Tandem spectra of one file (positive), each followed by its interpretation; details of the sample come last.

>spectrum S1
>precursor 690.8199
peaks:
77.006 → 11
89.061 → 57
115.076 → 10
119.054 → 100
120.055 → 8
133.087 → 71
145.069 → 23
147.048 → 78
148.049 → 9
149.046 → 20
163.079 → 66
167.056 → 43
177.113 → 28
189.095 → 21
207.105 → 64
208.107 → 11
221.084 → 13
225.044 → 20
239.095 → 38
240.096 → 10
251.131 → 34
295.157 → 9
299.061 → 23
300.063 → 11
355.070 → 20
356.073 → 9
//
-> By mass alone: 115.076 C6H11O2+, 89.061 C4H9O2+. No confident formula. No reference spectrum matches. Observed at 9.1 min.

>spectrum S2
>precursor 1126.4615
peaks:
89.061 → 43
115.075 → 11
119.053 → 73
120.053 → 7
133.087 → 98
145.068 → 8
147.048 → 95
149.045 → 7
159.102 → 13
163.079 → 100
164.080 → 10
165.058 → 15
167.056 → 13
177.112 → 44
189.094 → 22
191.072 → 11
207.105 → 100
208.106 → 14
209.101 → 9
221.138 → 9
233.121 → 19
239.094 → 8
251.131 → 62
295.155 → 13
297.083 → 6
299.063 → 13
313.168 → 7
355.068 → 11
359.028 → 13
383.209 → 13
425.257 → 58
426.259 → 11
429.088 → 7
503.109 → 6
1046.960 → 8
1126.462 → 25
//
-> By mass alone: 159.102 C8H15O3+, 89.061 C4H9O2+. No confident formula. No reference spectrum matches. Observed at 9.2 min.

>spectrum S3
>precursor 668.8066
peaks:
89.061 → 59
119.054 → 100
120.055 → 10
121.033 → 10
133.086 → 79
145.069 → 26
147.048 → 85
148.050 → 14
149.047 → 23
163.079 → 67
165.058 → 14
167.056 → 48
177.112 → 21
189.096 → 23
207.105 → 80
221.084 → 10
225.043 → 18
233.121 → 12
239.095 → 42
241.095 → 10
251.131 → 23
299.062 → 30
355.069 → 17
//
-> By mass alone: 89.061 C4H9O2+. No confident formula. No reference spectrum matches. Observed at 9.1 min.

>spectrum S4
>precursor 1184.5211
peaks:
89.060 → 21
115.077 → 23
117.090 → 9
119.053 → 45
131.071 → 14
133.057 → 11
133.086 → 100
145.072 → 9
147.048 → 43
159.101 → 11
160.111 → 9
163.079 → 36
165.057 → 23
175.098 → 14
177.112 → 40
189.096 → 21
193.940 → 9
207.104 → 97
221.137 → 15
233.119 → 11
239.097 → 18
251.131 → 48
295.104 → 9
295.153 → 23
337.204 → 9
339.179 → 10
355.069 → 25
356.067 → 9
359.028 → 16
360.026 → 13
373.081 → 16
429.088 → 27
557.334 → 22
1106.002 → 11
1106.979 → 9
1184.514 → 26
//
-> By mass alone: 160.111 C11H14N+, 131.071 C6H11O3+, 89.060 C4H9O2+. No confident formula. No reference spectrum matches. Observed at 8.8 min.

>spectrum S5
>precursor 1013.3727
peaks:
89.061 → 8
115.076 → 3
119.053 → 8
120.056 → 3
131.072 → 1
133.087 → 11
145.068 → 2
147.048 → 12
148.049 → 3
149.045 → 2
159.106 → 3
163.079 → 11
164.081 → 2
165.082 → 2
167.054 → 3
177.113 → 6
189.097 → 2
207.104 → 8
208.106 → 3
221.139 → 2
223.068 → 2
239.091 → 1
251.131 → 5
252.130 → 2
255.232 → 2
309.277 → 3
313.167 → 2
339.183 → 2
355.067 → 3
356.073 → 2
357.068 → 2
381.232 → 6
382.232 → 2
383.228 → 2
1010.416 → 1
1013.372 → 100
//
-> By mass alone: 115.076 C6H11O2+. No confident formula. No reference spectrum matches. Observed at 8.8 min.

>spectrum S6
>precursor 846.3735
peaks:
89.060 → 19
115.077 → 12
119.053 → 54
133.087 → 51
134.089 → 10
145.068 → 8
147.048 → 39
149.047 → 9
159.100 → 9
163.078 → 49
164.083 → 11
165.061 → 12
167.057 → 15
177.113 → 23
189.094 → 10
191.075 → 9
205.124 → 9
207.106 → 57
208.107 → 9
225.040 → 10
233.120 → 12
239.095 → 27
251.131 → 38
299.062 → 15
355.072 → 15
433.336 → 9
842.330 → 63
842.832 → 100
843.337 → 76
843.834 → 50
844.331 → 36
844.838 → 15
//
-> By mass alone: 89.060 C4H9O2+. No confident formula. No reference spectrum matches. Observed at 9.6 min.

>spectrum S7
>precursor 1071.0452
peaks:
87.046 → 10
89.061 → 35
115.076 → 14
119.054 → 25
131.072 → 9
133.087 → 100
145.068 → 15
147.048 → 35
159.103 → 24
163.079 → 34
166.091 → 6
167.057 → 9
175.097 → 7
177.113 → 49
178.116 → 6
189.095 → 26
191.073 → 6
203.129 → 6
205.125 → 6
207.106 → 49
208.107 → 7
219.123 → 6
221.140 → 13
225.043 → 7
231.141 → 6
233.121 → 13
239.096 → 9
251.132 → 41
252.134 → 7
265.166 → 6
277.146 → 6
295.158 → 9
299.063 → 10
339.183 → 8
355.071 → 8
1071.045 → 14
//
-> By mass alone: 159.103 C8H15O3+, 115.076 C6H11O2+. No confident formula. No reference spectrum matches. Observed at 9.8 min.

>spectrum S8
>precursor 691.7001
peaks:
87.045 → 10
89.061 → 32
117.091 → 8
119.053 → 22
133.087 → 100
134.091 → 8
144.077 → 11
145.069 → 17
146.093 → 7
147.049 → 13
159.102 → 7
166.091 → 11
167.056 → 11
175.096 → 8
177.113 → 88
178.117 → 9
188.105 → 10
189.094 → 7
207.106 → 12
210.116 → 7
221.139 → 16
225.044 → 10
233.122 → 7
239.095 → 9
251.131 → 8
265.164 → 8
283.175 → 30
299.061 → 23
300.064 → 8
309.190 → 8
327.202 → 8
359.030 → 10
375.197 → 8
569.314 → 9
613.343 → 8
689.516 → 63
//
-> By mass alone: 89.061 C4H9O2+, 87.045 C4H7O2+. No confident formula. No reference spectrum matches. Observed at 8.4 min.

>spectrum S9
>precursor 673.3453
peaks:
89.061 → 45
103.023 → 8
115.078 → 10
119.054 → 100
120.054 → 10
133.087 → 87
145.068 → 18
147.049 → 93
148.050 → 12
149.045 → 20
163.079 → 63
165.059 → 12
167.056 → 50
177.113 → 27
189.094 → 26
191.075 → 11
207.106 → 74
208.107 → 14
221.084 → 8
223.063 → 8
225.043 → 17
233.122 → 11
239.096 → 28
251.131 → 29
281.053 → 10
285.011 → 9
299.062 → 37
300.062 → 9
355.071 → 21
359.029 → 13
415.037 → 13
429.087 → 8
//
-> By mass alone: 89.061 C4H9O2+. No confident formula. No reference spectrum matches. Observed at 8.7 min.

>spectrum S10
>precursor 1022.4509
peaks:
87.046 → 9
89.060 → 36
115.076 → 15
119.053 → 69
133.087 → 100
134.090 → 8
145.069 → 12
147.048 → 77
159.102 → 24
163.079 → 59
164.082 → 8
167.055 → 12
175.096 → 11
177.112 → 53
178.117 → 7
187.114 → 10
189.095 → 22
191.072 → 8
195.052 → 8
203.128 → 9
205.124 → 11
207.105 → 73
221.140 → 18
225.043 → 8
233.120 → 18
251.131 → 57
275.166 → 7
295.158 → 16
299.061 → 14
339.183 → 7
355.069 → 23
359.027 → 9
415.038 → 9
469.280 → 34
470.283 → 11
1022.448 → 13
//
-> By mass alone: 159.102 C8H15O3+, 115.076 C6H11O2+, 89.060 C4H9O2+. No confident formula. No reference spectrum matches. Observed at 8.4 min.

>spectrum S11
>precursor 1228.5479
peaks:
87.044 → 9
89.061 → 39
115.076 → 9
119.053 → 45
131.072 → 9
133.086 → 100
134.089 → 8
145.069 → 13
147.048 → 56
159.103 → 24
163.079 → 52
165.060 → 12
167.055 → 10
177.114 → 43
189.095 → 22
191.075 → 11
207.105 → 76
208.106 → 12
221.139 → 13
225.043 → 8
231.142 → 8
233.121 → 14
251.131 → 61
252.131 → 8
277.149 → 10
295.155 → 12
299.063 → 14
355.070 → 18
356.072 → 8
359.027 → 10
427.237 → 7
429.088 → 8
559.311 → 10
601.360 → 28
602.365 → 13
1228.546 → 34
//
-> By mass alone: 115.076 C6H11O2+, 87.044 C4H7O2+. No confident formula. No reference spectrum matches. Observed at 8.8 min.

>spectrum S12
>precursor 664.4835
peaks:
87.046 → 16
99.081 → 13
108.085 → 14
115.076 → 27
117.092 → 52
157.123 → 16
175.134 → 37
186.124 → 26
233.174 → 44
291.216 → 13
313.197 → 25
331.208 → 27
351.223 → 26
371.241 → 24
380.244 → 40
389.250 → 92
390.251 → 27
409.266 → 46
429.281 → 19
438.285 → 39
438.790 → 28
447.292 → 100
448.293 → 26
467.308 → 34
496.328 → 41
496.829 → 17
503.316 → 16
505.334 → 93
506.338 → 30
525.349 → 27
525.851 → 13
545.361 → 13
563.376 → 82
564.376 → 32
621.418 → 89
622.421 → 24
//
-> By mass alone: 117.092 C6H13O2+, 115.076 C6H11O2+, 99.081 C6H11O+. No confident formula. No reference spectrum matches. Observed at 9.6 min.

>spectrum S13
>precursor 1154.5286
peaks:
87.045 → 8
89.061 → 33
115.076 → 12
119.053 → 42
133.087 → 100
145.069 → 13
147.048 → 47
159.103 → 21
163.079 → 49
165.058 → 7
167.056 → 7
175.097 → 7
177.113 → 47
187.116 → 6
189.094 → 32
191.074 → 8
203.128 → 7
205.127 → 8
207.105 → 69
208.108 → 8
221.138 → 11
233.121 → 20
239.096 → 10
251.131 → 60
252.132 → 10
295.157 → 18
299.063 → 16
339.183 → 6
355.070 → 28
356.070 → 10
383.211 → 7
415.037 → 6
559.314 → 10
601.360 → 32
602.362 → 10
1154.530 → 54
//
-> By mass alone: 115.076 C6H11O2+. No confident formula. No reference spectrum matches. Observed at 8.3 min.

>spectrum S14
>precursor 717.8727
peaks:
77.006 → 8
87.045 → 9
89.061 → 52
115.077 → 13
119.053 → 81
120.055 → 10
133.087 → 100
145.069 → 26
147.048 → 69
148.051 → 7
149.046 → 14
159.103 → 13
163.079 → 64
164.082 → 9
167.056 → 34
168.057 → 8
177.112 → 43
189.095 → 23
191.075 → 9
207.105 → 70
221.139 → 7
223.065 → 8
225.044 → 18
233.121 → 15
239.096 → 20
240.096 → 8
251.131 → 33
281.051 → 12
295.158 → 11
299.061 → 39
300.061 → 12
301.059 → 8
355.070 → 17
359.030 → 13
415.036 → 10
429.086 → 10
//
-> By mass alone: 87.045 C4H7O2+. No confident formula. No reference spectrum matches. Observed at 8.7 min.

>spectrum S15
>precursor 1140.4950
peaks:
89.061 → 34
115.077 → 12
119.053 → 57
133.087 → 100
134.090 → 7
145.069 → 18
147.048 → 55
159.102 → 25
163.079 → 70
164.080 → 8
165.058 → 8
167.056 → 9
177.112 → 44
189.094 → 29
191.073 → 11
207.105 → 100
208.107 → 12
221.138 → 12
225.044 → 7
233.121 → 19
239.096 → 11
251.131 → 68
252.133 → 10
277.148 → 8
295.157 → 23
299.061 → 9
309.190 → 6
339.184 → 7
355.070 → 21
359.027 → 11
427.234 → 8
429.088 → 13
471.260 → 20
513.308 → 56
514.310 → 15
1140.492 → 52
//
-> By mass alone: 159.102 C8H15O3+. No confident formula. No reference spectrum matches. Observed at 8.8 min.

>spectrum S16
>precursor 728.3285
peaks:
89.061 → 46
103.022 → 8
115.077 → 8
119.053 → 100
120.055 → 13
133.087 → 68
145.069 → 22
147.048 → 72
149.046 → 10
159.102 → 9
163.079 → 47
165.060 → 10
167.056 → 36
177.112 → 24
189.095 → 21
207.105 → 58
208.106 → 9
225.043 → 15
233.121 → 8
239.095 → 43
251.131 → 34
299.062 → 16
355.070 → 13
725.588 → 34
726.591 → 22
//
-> By mass alone: 159.102 C8H15O3+, 89.061 C4H9O2+. No confident formula. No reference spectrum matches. Observed at 9.5 min.

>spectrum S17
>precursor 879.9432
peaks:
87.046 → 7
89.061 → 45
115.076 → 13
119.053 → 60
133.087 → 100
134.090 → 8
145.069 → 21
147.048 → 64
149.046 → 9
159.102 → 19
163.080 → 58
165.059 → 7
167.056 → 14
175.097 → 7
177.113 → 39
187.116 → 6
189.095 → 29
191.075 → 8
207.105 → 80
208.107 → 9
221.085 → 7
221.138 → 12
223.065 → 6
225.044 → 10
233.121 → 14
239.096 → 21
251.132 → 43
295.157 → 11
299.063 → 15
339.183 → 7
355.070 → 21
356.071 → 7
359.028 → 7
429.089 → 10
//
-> By mass alone: 159.102 C8H15O3+, 115.076 C6H11O2+. No confident formula. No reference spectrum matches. Observed at 9.4 min.

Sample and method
Organism or sample type: Homo sapiens
Mass spectrometer: maXis
Run details: material: hand skin swab; clinical group: transplant recipients, chronic illness; side: Left; time: lab visit; method: reverse phase C18, ESI positive, maXis Impact HD; extract: methanol 100%; treatment: immunosuppressant therapy after organ transplant
Title: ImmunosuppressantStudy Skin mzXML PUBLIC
